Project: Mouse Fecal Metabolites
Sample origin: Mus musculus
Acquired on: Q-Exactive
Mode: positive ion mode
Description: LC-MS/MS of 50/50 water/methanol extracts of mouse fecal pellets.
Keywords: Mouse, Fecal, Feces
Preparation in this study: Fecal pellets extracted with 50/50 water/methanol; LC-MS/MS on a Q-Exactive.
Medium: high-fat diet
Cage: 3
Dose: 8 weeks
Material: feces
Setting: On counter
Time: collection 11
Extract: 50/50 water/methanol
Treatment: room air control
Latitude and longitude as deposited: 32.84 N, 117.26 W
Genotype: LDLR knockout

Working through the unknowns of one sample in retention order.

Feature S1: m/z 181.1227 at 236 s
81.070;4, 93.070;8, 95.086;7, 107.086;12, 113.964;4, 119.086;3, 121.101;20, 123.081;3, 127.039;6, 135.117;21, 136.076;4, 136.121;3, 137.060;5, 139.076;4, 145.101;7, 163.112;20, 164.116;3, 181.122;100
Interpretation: Likely Dihydroactinidiolide, CC1(C)CCCC2(C)OC(=O)C=C12 (C11H16O2, [M+H]+). Class: Benzofurans. Confidence 0.81.
Peak formulas, by exact mass: 81.070 = C6H9+; 93.070 = C7H9+ (loss of C4H8O2); 95.086 = C7H11+ (loss of C4H6O2); 107.086 = C8H11+ (loss of C3H6O2); 119.086 = C9H11+ (loss of C2H6O2); 123.081 = C8H11O+ (loss of C3H6O); 135.117 = C10H15+ (loss of CH2O2); 137.060 = C8H9O2+ (loss of C3H8); 139.076 = C8H11O2+ (loss of C3H6); 145.101 = C11H13+ (loss of 2 H2O); 163.112 = C11H15O+ (loss of H2O); 181.122 = precursor
Candidates for C11H16O2 [M+H]+, with the chance of each: 81% Dihydroactinidiolide, CC1(C)CCCC2(C)OC(=O)C=C12; 19% none of these

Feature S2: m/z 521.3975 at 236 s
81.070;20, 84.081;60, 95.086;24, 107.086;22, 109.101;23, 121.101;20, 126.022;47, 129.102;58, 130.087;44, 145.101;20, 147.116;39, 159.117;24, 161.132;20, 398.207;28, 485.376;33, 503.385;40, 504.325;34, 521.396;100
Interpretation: Likely Lys-CDCA, CC(CCC(=O)NC(CCCCN)C(=O)O)C1CCC2C3C(O)CC4CC(O)CCC4(C)C3CCC12C or a close isomer (C30H52N2O5, [M+H]+). Class: Steroids and steroid derivatives. Confidence 0.82.
Peak formulas, by exact mass: 81.070 = C6H9+; 84.081 = C5H10N+; 95.086 = C7H11+; 107.086 = C8H11+; 109.101 = C8H13+; 129.102 = C6H13N2O+; 130.087 = C6H12NO2+; 145.101 = C11H13+; 147.116 = C11H15+; 159.117 = C12H15+; 161.132 = C12H17+; 485.376 = C30H49N2O3+ (loss of 2 H2O); 503.385 = C30H51N2O4+ (loss of H2O); 521.396 = precursor

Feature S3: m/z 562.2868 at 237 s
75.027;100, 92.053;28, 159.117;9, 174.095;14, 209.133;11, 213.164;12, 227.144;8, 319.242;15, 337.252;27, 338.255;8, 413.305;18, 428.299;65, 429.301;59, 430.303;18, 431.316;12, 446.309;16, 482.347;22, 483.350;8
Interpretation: C27H48NO7S2+; most likely C27H47NO7S2 as [M+H]+. No structure assigned. Class: Steroids and steroid derivatives. Confidence 0.73.
Peak formulas, by exact mass: 75.027 = C3H7S+; 92.053 = C3H10NS+; 159.117 = C12H15+; 174.095 = C8H16NOS+; 209.133 = C16H17+; 213.164 = C16H21+; 227.144 = C16H19O+; 319.242 = C24H31+; 337.252 = C24H33O+; 428.299 = C23H42NO6+; 429.301 = C24H45O4S+; 446.309 = C23H44NO7+; 482.347 = C27H48NO6+ (loss of OS2)
Candidates for C27H47NO7S2 [M+H]+, with the chance of each: 12% CSCCNC(=O)CCC(C)C1CCC2C3C(O)CC4CC(OS(=O)(=O)O)CCC4(C)C3CC(O)C12C (in silico); 4% CSCCNC(=O)CCC(C)C1CCC2C3C(OS(=O)(=O)O)CC4CC(O)CCC4(C)C3CC(O)C12C (in silico); 84% none of these

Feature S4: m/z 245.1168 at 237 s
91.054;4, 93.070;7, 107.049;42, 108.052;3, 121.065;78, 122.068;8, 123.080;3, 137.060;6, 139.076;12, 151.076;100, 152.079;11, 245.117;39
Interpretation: Likely Batatasin IV, COc1cc(O)cc(CCc2ccccc2O)c1 or a close isomer (C15H16O3, [M+H]+). Class: Stilbenes. Confidence 0.85.
Peak formulas, by exact mass: 91.054 = C7H7+; 93.070 = C7H9+; 107.049 = C7H7O+; 121.065 = C8H9O+; 137.060 = C8H9O2+; 139.076 = C8H11O2+; 151.076 = C9H11O2+ (loss of C6H6O); 245.117 = precursor
Candidates for C15H16O3 [M+H]+, with the chance of each: 42% Batatasin IV, COc1cc(O)cc(CCc2ccccc2O)c1; 23% COc1cc(O)cc(CCc2ccc(O)cc2)c1; 9% batatasin III, COc1cc(O)cc(CCc2cccc(O)c2)c1; 26% none of these

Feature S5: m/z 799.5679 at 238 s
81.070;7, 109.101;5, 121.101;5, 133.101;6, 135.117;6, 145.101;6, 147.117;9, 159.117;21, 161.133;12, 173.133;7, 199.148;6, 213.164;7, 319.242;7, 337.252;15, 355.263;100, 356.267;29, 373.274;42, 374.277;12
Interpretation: Small ions: 173.133 C13H17+, 161.133 C12H17+, 159.117 C12H15+, 147.117 C11H15+, 145.101 C11H13+, 135.117 C10H15+, 133.101 C10H13+, 81.070 C6H9+. No confident formula. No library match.

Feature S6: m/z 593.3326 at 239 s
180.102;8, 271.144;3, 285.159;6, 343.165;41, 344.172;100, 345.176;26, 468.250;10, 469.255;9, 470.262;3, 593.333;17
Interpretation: C33H45N4O6+; most likely C33H44N4O6 as [M+H]+. No structure assigned. Class: Tetrapyrroles and derivatives. Confidence 0.74.
Peak formulas, by exact mass: 180.102 = C10H14NO2+; 285.159 = C17H21N2O2+; 343.165 = C19H23N2O4+; 344.172 = C19H24N2O4+•; 468.250 = C26H34N3O5+; 593.333 = precursor
Candidates for C33H44N4O6 [M+H]+, with the chance of each: 16% CCC1=C(C)C(Cc2[nH]c(C=C3N=C(CC4NC(=O)C(C)C4CC)C(C)=C3CCC(=O)O)c(CCC(=O)O)c2C)NC1=O (in silico); 84% none of these

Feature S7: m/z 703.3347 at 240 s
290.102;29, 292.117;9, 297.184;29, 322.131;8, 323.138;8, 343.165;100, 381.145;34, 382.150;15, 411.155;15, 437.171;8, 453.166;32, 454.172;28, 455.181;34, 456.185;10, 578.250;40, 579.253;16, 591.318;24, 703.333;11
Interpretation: C38H47N4O9+; most likely C38H46N4O9 as [M+H]+. No structure assigned. Confidence 0.76.
Peak formulas, by exact mass: 290.102 = C15H16NO5+; 292.117 = C15H18NO5+; 297.184 = C20H25O2+; 323.138 = C19H19N2O3+; 343.165 = C19H23N2O4+; 381.145 = C21H21N2O5+; 411.155 = C22H23N2O6+; 437.171 = C24H25N2O6+; 453.166 = C24H25N2O7+; 455.181 = C24H27N2O7+; 578.250 = C31H36N3O8+; 591.318 = C33H43N4O6+; 703.333 = precursor

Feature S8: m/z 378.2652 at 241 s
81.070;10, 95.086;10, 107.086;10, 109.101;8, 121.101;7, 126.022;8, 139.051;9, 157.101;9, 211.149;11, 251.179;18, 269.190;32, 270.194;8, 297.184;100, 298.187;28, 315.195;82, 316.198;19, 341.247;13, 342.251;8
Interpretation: C22H36NO4+; most likely C22H32O4 as [M+NH4]+. No structure assigned. Class: Prenol lipids. Confidence 0.88.
Peak formulas, by exact mass: 81.070 = C6H9+; 95.086 = C7H11+; 107.086 = C8H11+; 109.101 = C8H13+; 157.101 = C12H13+; 251.179 = C19H23+; 269.190 = C19H25O+; 297.184 = C20H25O2+ (loss of C2H11NO2); 315.195 = C20H27O3+ (loss of C2H9NO)

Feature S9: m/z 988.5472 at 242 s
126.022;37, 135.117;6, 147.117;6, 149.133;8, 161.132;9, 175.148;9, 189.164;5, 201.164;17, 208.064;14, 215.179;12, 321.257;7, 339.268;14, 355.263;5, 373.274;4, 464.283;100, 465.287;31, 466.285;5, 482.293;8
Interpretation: Small ions: 161.132 C12H17+, 149.133 C11H17+, 147.117 C11H15+, 135.117 C10H15+. No confident formula. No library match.

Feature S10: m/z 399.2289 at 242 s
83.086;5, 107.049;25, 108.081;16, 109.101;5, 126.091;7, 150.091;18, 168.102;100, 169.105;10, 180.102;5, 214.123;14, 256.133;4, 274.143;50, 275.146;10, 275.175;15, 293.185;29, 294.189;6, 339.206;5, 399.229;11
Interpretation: C23H31N2O4+; most likely C23H30N2O4 as [M+H]+. No structure assigned. Confidence 0.83.
Peak formulas, by exact mass: 83.086 = C6H11+; 107.049 = C7H7O+; 108.081 = C7H10N+; 109.101 = C8H13+; 126.091 = C7H12NO+; 150.091 = C9H12NO+; 168.102 = C9H14NO2+; 180.102 = C10H14NO2+; 214.123 = C14H16NO+; 256.133 = C16H18NO2+; 274.143 = C16H20NO3+; 275.175 = C16H23N2O2+; 293.185 = C16H25N2O3+; 339.206 = C21H27N2O2+ (loss of C2H4O2); 399.229 = precursor

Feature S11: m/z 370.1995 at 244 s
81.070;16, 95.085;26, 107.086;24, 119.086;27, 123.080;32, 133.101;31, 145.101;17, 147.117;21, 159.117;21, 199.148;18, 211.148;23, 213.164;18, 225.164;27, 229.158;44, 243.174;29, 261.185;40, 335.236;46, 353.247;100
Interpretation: Small ions: 159.117 C12H15+, 147.117 C11H15+, 145.101 C11H13+, 133.101 C10H13+, 119.086 C9H11+, 107.086 C8H11+, 95.085 C7H11+, 81.070 C6H9+. No confident formula. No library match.

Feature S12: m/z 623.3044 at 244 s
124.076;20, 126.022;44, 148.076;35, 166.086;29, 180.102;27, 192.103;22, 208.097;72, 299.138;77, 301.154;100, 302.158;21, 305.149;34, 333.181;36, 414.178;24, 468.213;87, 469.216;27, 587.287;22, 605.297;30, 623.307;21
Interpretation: C33H43N4O8+; most likely C33H42N4O8 as [M+H]+. No structure assigned. This scan alone may not settle the call. Confidence 0.76.
Peak formulas, by exact mass: 124.076 = C7H10NO+; 148.076 = C9H10NO+; 166.086 = C9H12NO2+; 180.102 = C10H14NO2+; 192.103 = C11H14NO2+; 208.097 = C11H14NO3+; 299.138 = C17H19N2O3+; 301.154 = C17H21N2O3+; 305.149 = C16H21N2O4+; 333.181 = C18H25N2O4+; 414.178 = C22H26N2O6+•; 468.213 = C25H30N3O6+; 587.287 = C33H39N4O6+ (loss of 2 H2O); 605.297 = C33H41N4O7+ (loss of H2O); 623.307 = precursor

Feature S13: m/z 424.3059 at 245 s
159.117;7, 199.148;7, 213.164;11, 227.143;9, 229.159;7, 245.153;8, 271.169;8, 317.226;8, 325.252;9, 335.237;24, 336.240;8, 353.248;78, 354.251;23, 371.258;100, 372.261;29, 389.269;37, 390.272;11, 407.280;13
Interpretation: Likely 3-alpha-7-beta-12-keto, CC(CCC(=O)O)C1CCC2C3C(O)CC4CC(O)CCC4(C)C3CC(=O)C12C or a close isomer (C24H38O5, [M+NH4]+). Class: Steroids and steroid derivatives. Confidence 0.84.
Peak formulas, by exact mass: 159.117 = C12H15+; 199.148 = C15H19+; 213.164 = C16H21+; 227.143 = C16H19O+; 229.159 = C16H21O+; 325.252 = C23H33O+ (loss of CH9NO4); 335.237 = C24H31O+ (loss of H11NO4); 353.248 = C24H33O2+ (loss of H9NO3); 371.258 = C24H35O3+ (loss of 2 H2O + NH3); 389.269 = C24H37O4+ (loss of H2O + NH3); 407.280 = C24H39O5+ (loss of NH3)
Candidates for C24H38O5 [M+NH4]+, with the chance of each: 46% 3-alpha-7-beta-12-keto, CC(CCC(=O)O)C1CCC2C3C(O)CC4CC(O)CCC4(C)C3CC(=O)C12C; 5% CC(CCC(=O)O)C1CCC2C3C(=O)C(O)C4CC(O)CCC4(C)C3CCC12C; 4% 3alpha,12beta-Dihydroxy-11-oxo-5beta-cholan-24-oic Acid, CC(CCC(=O)O)C1CCC2C3CCC4CC(O)CCC4(C)C3C(=O)C(O)C12C; 3% CC(CCC(=O)O)C1CCC2C3OC(=O)CC4CC(O)CCC4(C)C3CCC12C; 3% CC(CCC(=O)O)C1CC(=O)C2C3CCC4CC(O)CCC4(C)C3CC(O)C12C; 39% none of these

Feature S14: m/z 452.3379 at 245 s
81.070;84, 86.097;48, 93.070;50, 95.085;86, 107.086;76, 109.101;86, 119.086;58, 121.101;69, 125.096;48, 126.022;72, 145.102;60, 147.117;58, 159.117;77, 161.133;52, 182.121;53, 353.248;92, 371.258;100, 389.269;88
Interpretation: Best ion formula, uncertain: C26H46NO5+. Confidence 0.74.
Peak formulas, by exact mass: 81.070 = C6H9+; 93.070 = C7H9+; 95.085 = C7H11+; 107.086 = C8H11+; 109.101 = C8H13+; 119.086 = C9H11+; 125.096 = C8H13O+; 145.102 = C11H13+; 147.117 = C11H15+; 159.117 = C12H15+; 161.133 = C12H17+; 353.248 = C24H33O2+ (loss of C2H13NO3); 371.258 = C24H35O3+ (loss of C2H11NO2); 389.269 = C24H37O4+ (loss of C2H9NO)

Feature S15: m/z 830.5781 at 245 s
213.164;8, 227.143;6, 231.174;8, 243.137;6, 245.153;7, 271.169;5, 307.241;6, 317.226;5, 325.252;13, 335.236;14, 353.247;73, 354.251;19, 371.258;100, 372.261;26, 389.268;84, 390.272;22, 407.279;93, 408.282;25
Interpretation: Likely 3-Dehydrocholic acid, CC(CCC(=O)O)C1CCC2C3C(O)CC4CC(=O)CCC4(C)C3CC(O)C12C or a close isomer (C24H38O5, [2M+NH4]+). Class: Steroids and steroid derivatives. This ion alone may not settle the call. Confidence 0.77.
Peak formulas, by exact mass: 213.164 = C16H21+; 227.143 = C16H19O+; 231.174 = C16H23O+; 243.137 = C16H19O2+; 245.153 = C16H21O2+; 271.169 = C18H23O2+; 307.241 = C23H31+; 317.226 = C24H29+; 325.252 = C23H33O+; 335.236 = C24H31O+; 353.247 = C24H33O2+; 371.258 = C24H35O3+; 389.268 = C24H37O4+; 407.279 = C24H39O5+
